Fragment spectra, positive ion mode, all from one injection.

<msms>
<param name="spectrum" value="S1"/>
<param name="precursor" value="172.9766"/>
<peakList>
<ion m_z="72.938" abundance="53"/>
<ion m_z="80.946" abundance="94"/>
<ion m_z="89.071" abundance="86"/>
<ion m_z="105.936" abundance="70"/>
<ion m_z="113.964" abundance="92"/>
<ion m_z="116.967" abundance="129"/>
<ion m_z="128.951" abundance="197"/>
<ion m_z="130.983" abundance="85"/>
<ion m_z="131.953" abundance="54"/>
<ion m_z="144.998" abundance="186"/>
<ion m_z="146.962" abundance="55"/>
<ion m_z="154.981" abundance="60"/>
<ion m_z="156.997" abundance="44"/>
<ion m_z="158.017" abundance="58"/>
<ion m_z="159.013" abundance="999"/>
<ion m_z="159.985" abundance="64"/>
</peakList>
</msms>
Likely inorganic or metal-containing ion. Estimated probability 0.80. RT = 1713 s CE 30.

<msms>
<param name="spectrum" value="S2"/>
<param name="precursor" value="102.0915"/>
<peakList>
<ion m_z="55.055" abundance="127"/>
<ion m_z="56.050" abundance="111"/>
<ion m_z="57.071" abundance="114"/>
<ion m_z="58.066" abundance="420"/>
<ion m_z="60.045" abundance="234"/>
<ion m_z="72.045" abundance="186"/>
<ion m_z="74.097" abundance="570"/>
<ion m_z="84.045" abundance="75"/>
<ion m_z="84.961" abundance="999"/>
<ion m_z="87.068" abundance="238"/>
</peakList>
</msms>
Ion formula probably C5H12NO+. Estimated probability 0.84. RT = 1714 s CE 30.
Assigned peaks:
55.055: C4H7+ loss of CH5NO
56.050: C3H6N+ loss of C2H6O
57.071: C4H9+ loss of CH3NO
58.066: C3H8N+ loss of C2H4O
60.045: C2H6NO+ loss of C3H6
72.045: C3H6NO+ loss of C2H6
74.097: C4H12N+ loss of CO

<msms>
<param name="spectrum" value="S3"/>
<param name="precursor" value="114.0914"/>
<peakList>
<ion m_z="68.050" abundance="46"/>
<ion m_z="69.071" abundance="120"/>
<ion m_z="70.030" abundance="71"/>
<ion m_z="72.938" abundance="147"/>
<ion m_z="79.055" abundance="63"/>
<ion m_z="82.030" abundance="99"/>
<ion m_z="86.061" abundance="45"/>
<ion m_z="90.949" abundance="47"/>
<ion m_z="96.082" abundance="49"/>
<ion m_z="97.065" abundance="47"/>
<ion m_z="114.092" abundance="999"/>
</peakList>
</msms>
Composition C6H12NO+; not identified further. Estimated probability 1.00. RT = 1714 s CE 30.
Assigned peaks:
68.050: C4H6N+ loss of C2H6O
69.071: C5H9+ loss of CH3NO
70.030: C3H4NO+ loss of C3H8
79.055: C6H7+ loss of H2O + NH3
86.061: C4H8NO+ loss of C2H4
96.082: C6H10N+ loss of H2O
97.065: C6H9O+ loss of NH3
114.092: C6H12NO+ (precursor)

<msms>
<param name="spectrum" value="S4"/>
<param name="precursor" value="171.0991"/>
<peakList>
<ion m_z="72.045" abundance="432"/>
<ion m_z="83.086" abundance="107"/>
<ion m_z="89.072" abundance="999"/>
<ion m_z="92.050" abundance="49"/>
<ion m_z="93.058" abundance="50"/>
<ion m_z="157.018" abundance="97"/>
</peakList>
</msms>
Ion formula probably C12H12N+. What was isolated is the M+1 isotope of that ion. RT = 1714 s CE 30.

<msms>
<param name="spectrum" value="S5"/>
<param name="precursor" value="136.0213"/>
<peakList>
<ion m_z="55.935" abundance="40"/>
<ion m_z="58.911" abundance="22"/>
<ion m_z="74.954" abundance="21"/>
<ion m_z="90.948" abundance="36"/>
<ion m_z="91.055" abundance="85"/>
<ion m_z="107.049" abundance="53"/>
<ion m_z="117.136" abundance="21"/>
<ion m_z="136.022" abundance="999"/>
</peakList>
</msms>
Ion formula probably C7H6NS+. This scan alone may not settle the call. RT = 1715 s CE 30.

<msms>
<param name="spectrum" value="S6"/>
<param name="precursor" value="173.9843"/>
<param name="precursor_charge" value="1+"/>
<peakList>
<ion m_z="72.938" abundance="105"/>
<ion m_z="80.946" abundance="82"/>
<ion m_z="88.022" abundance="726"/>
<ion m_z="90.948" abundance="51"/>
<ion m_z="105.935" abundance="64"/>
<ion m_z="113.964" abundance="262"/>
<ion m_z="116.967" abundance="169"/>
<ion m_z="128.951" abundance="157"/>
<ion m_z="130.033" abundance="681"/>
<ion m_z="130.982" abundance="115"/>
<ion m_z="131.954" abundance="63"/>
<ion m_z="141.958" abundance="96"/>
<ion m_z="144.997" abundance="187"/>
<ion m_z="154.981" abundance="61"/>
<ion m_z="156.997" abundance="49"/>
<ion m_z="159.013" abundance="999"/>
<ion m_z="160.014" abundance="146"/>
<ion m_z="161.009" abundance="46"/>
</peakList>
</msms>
Likely inorganic or metal-containing ion. This scan alone may not settle the call. Estimated probability 0.78. The spectrum may be mixed. RT = 1715 s CE 30.

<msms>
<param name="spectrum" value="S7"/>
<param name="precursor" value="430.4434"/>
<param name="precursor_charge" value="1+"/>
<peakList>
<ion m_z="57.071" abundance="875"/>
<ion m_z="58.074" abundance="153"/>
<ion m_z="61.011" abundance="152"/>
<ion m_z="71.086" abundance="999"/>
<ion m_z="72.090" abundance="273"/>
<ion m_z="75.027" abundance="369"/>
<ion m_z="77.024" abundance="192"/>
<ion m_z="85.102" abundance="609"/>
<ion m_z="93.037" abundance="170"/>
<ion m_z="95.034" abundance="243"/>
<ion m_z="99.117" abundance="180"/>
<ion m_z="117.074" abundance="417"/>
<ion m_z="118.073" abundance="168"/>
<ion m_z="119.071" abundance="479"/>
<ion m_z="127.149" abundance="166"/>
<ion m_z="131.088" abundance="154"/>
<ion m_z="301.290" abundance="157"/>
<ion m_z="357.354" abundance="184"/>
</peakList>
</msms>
Low-mass fragments fit 119.071 C5H11O3+, 99.117 C7H15+, 85.102 C6H13+, 77.024 C2H5O3+, 71.086 C5H11+. RT = 1716 s CE 30.

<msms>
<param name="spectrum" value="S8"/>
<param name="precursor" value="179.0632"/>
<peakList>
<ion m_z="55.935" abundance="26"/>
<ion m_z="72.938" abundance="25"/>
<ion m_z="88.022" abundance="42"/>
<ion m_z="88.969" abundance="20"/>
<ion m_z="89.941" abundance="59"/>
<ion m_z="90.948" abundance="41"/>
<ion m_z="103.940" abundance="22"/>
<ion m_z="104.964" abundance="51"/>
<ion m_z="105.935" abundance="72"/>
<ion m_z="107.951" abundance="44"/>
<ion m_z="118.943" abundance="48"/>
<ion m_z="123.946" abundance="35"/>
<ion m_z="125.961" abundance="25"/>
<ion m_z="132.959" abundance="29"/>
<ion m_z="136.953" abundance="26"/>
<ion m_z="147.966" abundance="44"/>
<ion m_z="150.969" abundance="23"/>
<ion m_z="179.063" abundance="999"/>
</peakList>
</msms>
Likely inorganic or metal-containing ion. Estimated probability 0.80. RT = 1716 s CE 30.

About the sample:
Organism or sample type: Homo sapiens
Acquired on: Agilent 6545 QTOF
Run details: material: breast cancer cells; genotype: control (empty vector); extract: 80% methanol; strain: MDA-MB-231; chromatography: Reversed phase; Agilent InfityLab Poroshell 120 SB-C18 (100 x 2.1mm, 2.7um)
Project: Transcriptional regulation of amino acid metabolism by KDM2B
